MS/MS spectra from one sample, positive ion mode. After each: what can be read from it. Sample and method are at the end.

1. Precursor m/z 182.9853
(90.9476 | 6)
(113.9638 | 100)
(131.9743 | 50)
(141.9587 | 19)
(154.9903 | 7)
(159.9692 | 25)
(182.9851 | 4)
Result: Likely inorganic or metal-containing ion. Observed at 292 s.

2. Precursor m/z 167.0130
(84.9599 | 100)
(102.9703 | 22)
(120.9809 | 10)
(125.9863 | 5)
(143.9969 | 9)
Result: Likely inorganic or metal-containing ion. Observed at 308 s.

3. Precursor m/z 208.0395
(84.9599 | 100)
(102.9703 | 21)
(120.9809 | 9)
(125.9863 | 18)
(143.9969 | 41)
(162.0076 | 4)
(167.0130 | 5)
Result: Reads as calcium adduct ion (CaC7H10N3O2+). Observed at 302 s.

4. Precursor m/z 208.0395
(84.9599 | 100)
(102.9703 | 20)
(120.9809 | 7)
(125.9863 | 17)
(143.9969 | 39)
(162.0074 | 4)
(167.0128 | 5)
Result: Reads as calcium adduct ion (CaC7H10N3O2+). Observed at 320 s.

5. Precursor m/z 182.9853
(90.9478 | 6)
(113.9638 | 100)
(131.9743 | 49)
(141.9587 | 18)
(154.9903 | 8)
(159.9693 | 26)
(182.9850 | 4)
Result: Likely inorganic or metal-containing ion. Observed at 303 s.

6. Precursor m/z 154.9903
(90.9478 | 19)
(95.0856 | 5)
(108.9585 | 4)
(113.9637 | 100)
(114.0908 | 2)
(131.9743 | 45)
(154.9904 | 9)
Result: Likely inorganic or metal-containing ion. Observed at 291 s.

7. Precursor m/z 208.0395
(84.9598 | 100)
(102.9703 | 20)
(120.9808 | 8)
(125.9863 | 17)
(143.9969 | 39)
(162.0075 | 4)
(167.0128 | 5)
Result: Reads as calcium adduct ion (CaC7H10N3O2+). Observed at 314 s.

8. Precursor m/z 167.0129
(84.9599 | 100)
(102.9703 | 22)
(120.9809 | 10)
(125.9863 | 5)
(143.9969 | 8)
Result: Likely inorganic or metal-containing ion. Observed at 292 s.

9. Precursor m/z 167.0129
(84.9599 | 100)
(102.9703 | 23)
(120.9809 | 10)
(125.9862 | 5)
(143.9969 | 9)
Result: Likely inorganic or metal-containing ion. Observed at 286 s.

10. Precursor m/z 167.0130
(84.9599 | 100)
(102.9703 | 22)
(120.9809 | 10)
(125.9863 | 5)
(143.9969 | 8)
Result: Likely inorganic or metal-containing ion. Observed at 318 s.

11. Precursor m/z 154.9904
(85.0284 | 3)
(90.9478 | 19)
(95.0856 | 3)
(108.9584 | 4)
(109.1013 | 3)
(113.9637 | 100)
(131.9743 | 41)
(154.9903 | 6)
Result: Reads as iron adduct ion (FeC4H7N2O+). Observed at 304 s.

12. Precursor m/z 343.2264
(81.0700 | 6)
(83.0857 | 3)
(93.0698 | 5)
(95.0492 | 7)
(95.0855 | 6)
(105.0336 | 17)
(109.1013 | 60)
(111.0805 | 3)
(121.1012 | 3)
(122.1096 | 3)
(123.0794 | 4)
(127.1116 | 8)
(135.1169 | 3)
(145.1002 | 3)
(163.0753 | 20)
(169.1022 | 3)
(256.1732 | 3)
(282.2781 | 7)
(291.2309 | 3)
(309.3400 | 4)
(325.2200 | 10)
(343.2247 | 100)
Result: Formula candidates: C22H31O3+ (75% of fragment height). If C22H31O3+: fragment formulas: 169.1022 C13H13+, 163.0753 C10H11O2+, 135.1169 C10H15+, 127.1116 C8H15O+, 121.1012 C9H13+, 111.0805 C7H11O+, 109.1013 C8H13+, 105.0336 C7H5O+, 95.0855 C7H11+, 95.0492 C6H7O+, 93.0698 C7H9+, 83.0857 C6H11+, 81.0700 C6H9+. Observed at 292 s.

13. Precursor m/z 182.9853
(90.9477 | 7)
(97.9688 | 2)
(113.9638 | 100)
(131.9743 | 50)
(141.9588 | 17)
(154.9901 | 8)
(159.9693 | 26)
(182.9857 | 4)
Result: Likely inorganic or metal-containing ion. Observed at 314 s.

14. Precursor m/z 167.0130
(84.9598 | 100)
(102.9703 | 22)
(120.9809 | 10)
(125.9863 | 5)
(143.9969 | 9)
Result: Likely inorganic or metal-containing ion. Observed at 297 s.

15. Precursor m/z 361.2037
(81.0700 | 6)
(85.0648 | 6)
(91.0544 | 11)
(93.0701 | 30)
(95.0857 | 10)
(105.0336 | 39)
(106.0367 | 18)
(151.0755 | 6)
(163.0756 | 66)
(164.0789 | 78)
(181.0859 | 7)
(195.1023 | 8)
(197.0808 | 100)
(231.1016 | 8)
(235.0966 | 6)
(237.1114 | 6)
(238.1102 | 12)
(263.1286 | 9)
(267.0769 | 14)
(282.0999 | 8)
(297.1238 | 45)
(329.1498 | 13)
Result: Fragments with one fitting formula: 95.0857 C7H11+, 93.0701 C7H9+, 91.0544 C7H7+, 85.0648 C5H9O+, 81.0700 C6H9+. Observed at 311 s.

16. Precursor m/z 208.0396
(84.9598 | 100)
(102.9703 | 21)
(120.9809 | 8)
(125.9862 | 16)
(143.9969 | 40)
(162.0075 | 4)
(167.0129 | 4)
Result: Reads as calcium adduct ion (CaC7H10N3O2+). Observed at 296 s.

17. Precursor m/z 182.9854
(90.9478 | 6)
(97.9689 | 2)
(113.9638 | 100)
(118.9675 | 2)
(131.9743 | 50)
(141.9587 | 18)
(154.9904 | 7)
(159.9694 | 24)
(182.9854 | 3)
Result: Likely inorganic or metal-containing ion. Observed at 308 s.

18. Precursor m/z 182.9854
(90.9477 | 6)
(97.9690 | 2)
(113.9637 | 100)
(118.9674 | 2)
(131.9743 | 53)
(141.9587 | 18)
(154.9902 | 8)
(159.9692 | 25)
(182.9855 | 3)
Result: Likely inorganic or metal-containing ion. Observed at 287 s.

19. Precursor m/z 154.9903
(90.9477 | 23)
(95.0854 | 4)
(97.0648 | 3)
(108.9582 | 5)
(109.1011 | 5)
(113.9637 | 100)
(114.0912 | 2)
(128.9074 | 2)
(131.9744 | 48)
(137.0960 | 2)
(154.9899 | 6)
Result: Reads as iron adduct ion (FeC4H7N2O+). Observed at 310 s.

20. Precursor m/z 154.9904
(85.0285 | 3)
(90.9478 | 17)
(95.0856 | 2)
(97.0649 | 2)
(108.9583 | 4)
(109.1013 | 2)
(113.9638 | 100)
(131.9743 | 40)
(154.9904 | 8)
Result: Reads as iron adduct ion (FeC4H7N2O+). Observed at 286 s.

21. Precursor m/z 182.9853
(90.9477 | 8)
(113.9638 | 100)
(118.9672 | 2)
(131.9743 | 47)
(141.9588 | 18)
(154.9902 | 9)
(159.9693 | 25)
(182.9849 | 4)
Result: Likely inorganic or metal-containing ion. Observed at 320 s.

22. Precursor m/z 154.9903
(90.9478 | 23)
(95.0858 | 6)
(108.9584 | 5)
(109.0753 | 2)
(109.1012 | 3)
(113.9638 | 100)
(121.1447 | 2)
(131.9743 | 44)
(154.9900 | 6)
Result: Reads as iron adduct ion (FeC4H7N2O+). Observed at 315 s.

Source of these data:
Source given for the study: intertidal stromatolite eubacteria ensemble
Instrument: Q Exactive
Preparation in this study: Stromatolite extracts and Combiflash C18 fractions analysed by LC-MS/MS on a Q Exactive.
Setting: intertidal pool
Title: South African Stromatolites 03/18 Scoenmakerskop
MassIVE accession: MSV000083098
